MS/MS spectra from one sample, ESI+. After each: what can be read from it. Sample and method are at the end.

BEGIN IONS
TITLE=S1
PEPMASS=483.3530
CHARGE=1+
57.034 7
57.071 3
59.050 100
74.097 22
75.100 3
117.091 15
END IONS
Likely PPG (8), CC(O)COC(C)COC(C)COC(C)COC(C)COC(C)COC(C)COC(C)CO or a close isomer (C24H50O9, [M+H]+). (p = 0.78). Elutes at 6.9 min.
Peak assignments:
- m/z 57.034 C3H5O+
- m/z 59.050 C3H7O+
- m/z 117.091 C6H13O2+
Possible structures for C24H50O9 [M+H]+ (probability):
- PPG (8), CC(O)COC(C)COC(C)COC(C)COC(C)COC(C)COC(C)COC(C)CO, p=0.43
- CC(O)COC(C)COC(C)COC(C)COCC(C)OCC(C)OCC(C)OCC(C)O, p=0.06
- not listed, p=0.51

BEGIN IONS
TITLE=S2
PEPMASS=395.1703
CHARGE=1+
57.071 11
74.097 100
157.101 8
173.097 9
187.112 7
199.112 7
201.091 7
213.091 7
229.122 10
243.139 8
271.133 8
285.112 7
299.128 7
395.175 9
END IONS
Best ion formula, uncertain: C20H27O8+. Much of the strong signal is not assigned to this ion. Elutes at 6.3 min.

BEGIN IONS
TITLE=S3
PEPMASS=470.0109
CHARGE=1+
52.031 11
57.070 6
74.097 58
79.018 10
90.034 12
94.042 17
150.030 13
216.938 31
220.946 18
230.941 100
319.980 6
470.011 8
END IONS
Low-mass fragments fit 90.034 C6H4N+, 79.018 C5H3O+, 74.097 C4H12N+, 57.070 C4H9+. Elutes at 6.5 min.

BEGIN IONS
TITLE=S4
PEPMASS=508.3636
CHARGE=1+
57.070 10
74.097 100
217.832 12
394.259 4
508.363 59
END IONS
Formula candidates: C29H50NO6+, score 0.87. If right, neutral C29H49NO6, [M+H]+. Under C29H50NO6+: peaks explained: 394.259 C22H36NO5+, 74.097 C4H12N+, 57.070 C4H9+. Elutes at 6.7 min.

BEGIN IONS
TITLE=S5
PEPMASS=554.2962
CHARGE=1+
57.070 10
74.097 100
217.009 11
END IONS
Low-mass fragments fit 74.097 C4H12N+, 57.070 C4H9+. Elutes at 6.6 min.

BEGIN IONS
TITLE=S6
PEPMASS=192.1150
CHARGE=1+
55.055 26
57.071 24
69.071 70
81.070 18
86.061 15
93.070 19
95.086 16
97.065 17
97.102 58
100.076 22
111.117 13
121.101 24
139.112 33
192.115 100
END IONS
Low-mass fragments fit 139.112 C9H15O+, 121.101 C9H13+, 111.117 C8H15+, 100.076 C5H10NO+, 97.102 C7H13+, 97.065 C6H9O+, 95.086 C7H11+, 93.070 C7H9+, 86.061 C4H8NO+, 81.070 C6H9+, 69.071 C5H9+. Elutes at 6.9 min.

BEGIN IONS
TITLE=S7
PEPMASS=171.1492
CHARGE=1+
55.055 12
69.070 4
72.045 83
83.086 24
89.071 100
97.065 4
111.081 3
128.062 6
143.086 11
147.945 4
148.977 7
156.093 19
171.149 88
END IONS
Ion C9H19N2O+, likely [M+H]+ of C9H18N2O; structure open. (p = 0.90). Elutes at 6.7 min.
Peak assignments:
- m/z 55.055 C4H7+
- m/z 69.070 C5H9+
- m/z 72.045 C3H6NO+ (loss of C6H13N)
- m/z 83.086 C6H11+ (loss of C3H8N2O)
- m/z 89.071 C3H9N2O+ (loss of C6H10)
- m/z 171.149 C9H19N2O+ precursor
Possible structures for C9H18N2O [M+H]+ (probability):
- 3-Cyclohexyl-1,1-dimethylurea, CN(C)C(=O)NC1CCCCC1, p=0.48
- not listed, p=0.52

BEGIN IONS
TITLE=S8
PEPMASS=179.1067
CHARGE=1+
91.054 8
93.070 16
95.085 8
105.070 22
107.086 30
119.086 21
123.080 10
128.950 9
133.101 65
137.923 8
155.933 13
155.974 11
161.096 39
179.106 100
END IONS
Ion C11H15O2+, likely [M+H]+ of C11H14O2; structure open. (p = 0.77). Elutes at 6.9 min.
Peak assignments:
- m/z 91.054 C7H7+ (loss of C4H8O2)
- m/z 93.070 C7H9+ (loss of C4H6O2)
- m/z 95.085 C7H11+ (loss of C4H4O2)
- m/z 105.070 C8H9+ (loss of C3H6O2)
- m/z 107.086 C8H11+ (loss of C3H4O2)
- m/z 119.086 C9H11+ (loss of C2H4O2)
- m/z 123.080 C8H11O+ (loss of C3H4O)
- m/z 133.101 C10H13+ (loss of CH2O2)
- m/z 161.096 C11H13O+ (loss of H2O)
- m/z 179.106 C11H15O2+ precursor

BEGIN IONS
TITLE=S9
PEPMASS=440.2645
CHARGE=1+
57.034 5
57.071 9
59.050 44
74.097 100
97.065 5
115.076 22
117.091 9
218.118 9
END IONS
Best ion formula, uncertain: C23H38NO7+. This ion alone may not settle the call. (p = 0.82). Elutes at 6.5 min.
Peak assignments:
- m/z 57.034 C3H5O+
- m/z 57.071 C4H9+
- m/z 59.050 C3H7O+
- m/z 74.097 C4H12N+
- m/z 97.065 C6H9O+
- m/z 115.076 C6H11O2+
- m/z 117.091 C6H13O2+
- m/z 218.118 C13H16NO2+

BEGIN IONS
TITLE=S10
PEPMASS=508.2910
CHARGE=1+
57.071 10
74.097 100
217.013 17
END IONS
Best ion formula, uncertain: C27H42NO8+. This scan alone may not settle the call. (p = 0.87). Elutes at 6.8 min.
Peak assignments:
- m/z 57.071 C4H9+
- m/z 74.097 C4H12N+

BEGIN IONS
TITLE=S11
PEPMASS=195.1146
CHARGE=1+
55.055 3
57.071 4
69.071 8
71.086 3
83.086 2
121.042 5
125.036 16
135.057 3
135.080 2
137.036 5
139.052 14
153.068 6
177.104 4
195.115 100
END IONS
Tentatively Octylphosphonic acid, CCCCCCCCP(=O)(O)O or a related isomer (C8H19O3P, [M+H]+). (p = 0.51). Elutes at 6.3 min.
Peak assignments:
- m/z 55.055 C4H7+
- m/z 57.071 C4H9+
- m/z 69.071 C5H9+
- m/z 71.086 C5H11+
- m/z 83.086 C6H11+
- m/z 125.036 C3H10O3P+ (loss of C5H10)
- m/z 137.036 C4H10O3P+ (loss of C4H10)
- m/z 139.052 C4H12O3P+ (loss of C4H8)
- m/z 153.068 C5H14O3P+ (loss of C3H6)
- m/z 195.115 C8H20O3P+ precursor
Possible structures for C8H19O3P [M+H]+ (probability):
- Octylphosphonic acid, CCCCCCCCP(=O)(O)O, p=0.28
- not listed, p=0.72

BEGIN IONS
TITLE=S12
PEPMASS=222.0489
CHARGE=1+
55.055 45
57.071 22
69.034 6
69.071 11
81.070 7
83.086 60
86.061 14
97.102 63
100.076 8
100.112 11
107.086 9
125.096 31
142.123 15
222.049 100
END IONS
Best ion formula, uncertain: C8H17BrNO+. (p = 0.65). Elutes at 6.3 min.
Peak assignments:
- m/z 55.055 C4H7+
- m/z 57.071 C4H9+
- m/z 69.034 C4H5O+
- m/z 69.071 C5H9+
- m/z 81.070 C6H9+
- m/z 83.086 C6H11+
- m/z 86.061 C4H8NO+
- m/z 97.102 C7H13+
- m/z 100.076 C5H10NO+
- m/z 100.112 C6H14N+
- m/z 107.086 C8H11+
- m/z 142.123 C8H16NO+ (loss of HBr)
- m/z 222.049 C8H17BrNO+ precursor
Possible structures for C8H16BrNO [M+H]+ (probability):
- CCCCCC(Br)CC(N)=O (in silico), p=0.06
- 8-bromooctanamide, NC(=O)CCCCCCCBr, p=0.04
- not listed, p=0.90

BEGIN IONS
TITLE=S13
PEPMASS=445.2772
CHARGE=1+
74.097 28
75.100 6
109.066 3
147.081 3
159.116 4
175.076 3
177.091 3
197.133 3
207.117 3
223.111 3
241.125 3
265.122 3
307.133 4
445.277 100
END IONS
Low-mass fragments fit 109.066 C7H9O+, 74.097 C4H12N+. Elutes at 6.5 min.

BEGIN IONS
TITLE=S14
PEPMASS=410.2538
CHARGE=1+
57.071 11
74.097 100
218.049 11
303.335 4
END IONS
Best ion formula, uncertain: C22H36NO6+. (p = 0.68). Elutes at 6.6 min.
Peak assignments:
- m/z 57.071 C4H9+
- m/z 74.097 C4H12N+
Possible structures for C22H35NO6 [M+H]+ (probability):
- CCCCNC(=O)C1OC2OC3(CCCCC3)OC2C2OC3(CCCCC3)OC12, p=0.25
- not listed, p=0.75

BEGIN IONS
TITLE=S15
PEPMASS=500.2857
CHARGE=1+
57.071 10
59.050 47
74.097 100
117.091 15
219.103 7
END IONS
Low-mass fragments fit 117.091 C6H13O2+, 74.097 C4H12N+. Elutes at 6.8 min.

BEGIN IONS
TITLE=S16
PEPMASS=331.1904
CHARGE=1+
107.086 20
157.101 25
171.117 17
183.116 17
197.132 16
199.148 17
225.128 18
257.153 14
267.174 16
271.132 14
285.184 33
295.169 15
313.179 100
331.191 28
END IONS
Composition C20H27O4+; not identified further. This scan alone may not settle the call. Elutes at 6.5 min.

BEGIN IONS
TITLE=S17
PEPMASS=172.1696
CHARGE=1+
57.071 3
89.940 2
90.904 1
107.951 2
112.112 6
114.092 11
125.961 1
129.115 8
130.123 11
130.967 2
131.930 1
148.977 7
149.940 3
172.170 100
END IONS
[M+H]+ of C10H21NO; best candidate, uncertain: WS-23, CNC(=O)C(C)(C(C)C)C(C)C. (p = 0.55). Elutes at 6.3 min.
Peak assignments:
- m/z 57.071 C4H9+
- m/z 112.112 C7H14N+ (loss of C3H8O)
- m/z 114.092 C6H12NO+ (loss of C4H10)
- m/z 130.123 C7H16NO+ (loss of C3H6)
- m/z 172.170 C10H22NO+ precursor
Possible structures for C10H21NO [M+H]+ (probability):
- WS-23, CNC(=O)C(C)(C(C)C)C(C)C, p=0.55
- not listed, p=0.45

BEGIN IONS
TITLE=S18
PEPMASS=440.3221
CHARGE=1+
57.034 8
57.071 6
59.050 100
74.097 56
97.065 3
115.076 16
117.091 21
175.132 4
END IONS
Best ion formula, uncertain: C21H46NO8+. (p = 0.61). Elutes at 6.4 min.
Peak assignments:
- m/z 57.034 C3H5O+
- m/z 57.071 C4H9+
- m/z 59.050 C3H7O+
- m/z 115.076 C6H11O2+
- m/z 117.091 C6H13O2+

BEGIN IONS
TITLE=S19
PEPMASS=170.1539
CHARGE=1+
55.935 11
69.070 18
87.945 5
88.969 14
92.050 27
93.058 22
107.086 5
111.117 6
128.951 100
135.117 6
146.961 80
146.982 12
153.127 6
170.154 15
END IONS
Composition C10H20NO+; not identified further. Elutes at 6.8 min.

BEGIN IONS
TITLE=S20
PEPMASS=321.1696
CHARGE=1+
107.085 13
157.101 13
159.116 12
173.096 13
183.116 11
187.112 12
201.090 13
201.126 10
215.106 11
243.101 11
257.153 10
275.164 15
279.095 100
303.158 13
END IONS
Composition C18H25O5+; not identified further. This scan alone may not settle the call. Elutes at 6.7 min.

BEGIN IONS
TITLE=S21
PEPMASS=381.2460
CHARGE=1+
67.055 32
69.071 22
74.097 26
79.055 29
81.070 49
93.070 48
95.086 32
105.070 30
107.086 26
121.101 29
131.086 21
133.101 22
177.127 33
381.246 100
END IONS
Low-mass fragments fit 133.101 C10H13+, 131.086 C10H11+, 121.101 C9H13+, 107.086 C8H11+, 105.070 C8H9+, 95.086 C7H11+, 93.070 C7H9+, 81.070 C6H9+, 79.055 C6H7+, 74.097 C4H12N+, 67.055 C5H7+. Elutes at 6.5 min.

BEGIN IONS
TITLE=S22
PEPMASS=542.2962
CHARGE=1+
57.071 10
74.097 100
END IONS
Best ion formula, uncertain: C27H44NO10+. This ion alone may not settle the call. (p = 0.56). Elutes at 6.8 min.
Peak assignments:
- m/z 57.071 C4H9+
- m/z 74.097 C4H12N+

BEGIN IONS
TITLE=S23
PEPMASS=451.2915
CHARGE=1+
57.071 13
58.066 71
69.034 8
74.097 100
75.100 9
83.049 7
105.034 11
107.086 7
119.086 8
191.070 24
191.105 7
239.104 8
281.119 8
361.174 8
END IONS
Low-mass fragments fit 119.086 C9H11+, 107.086 C8H11+, 83.049 C5H7O+, 74.097 C4H12N+, 69.034 C4H5O+. Elutes at 6.4 min.

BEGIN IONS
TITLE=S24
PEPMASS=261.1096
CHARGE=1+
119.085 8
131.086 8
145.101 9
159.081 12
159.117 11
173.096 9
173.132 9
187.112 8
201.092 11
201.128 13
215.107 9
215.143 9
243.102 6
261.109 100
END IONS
Best ion formula, uncertain: C13H18NaO4+. (p = 0.65). Elutes at 6.7 min.
Peak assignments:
- m/z 119.085 C9H11+
- m/z 131.086 C10H11+
- m/z 145.101 C11H13+
- m/z 159.081 C11H11O+
- m/z 159.117 C12H15+
- m/z 173.096 C12H13O+ (loss of CH5NaO3)
- m/z 187.112 C13H15O+ (loss of H3NaO3)
- m/z 201.092 C13H13O2+ (loss of H5NaO2)
- m/z 261.109 C13H18NaO4+ precursor

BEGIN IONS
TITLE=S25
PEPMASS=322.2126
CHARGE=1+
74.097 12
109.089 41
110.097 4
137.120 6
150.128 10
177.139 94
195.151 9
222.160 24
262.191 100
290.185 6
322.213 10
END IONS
Best ion formula, uncertain: C17H28N3O3+. (p = 0.71). Elutes at 6.9 min.
Peak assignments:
- m/z 74.097 C4H12N+
- m/z 150.128 C10H16N+
- m/z 177.139 C11H17N2+
- m/z 195.151 C11H19N2O+
- m/z 222.160 C12H20N3O+
- m/z 262.191 C15H24N3O+ (loss of C2H4O2)
- m/z 322.213 C17H28N3O3+ precursor

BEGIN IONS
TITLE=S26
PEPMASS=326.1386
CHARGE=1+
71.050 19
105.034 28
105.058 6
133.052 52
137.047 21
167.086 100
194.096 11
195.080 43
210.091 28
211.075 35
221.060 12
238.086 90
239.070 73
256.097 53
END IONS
Ion C19H20NO4+, likely [M+H]+ of C19H19NO4; structure open. (p = 0.85). Elutes at 7.0 min.
Peak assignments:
- m/z 71.050 C4H7O+
- m/z 105.034 C7H5O+
- m/z 133.052 C8H7NO+•
- m/z 137.047 C7H7NO2+•
- m/z 167.086 C13H11+
- m/z 194.096 C14H12N+
- m/z 195.080 C14H11O+
- m/z 210.091 C14H12NO+
- m/z 211.075 C14H11O2+
- m/z 221.060 C15H9O2+
- m/z 238.086 C15H12NO2+ (loss of C4H8O2)
- m/z 239.070 C15H11O3+ (loss of C4H9NO)
- m/z 256.097 C15H14NO3+ (loss of C4H6O)

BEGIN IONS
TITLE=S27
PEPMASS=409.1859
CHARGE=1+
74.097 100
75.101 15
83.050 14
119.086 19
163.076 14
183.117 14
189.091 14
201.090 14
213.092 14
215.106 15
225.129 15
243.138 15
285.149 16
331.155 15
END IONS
Best ion formula, uncertain: C21H29O8+. (p = 0.58). Elutes at 6.3 min.
Peak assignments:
- m/z 83.050 C5H7O+
- m/z 119.086 C9H11+
- m/z 163.076 C10H11O2+
- m/z 183.117 C14H15+
- m/z 189.091 C12H13O2+
- m/z 213.092 C14H13O2+
- m/z 225.129 C16H17O+
- m/z 285.149 C18H21O3+
- m/z 331.155 C19H23O5+ (loss of C2H6O3)

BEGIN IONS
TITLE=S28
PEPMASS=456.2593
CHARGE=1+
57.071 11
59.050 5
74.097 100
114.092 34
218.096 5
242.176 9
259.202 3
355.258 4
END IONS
Low-mass fragments fit 114.092 C6H12NO+, 74.097 C4H12N+. Elutes at 6.3 min.

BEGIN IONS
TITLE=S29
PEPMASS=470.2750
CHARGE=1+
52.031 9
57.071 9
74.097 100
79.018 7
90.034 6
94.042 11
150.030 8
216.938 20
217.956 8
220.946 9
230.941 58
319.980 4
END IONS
Low-mass fragments fit 90.034 C6H4N+, 79.018 C5H3O+, 74.097 C4H12N+. Elutes at 6.7 min.

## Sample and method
Source given for the study: environmental samples
MS platform: Q Exactive
This injection: setting: CTD cast seawater; method: LC-MS/MS positive mode, Q Exactive; material: seawater dissolved organic matter (PPL extract)
Dataset: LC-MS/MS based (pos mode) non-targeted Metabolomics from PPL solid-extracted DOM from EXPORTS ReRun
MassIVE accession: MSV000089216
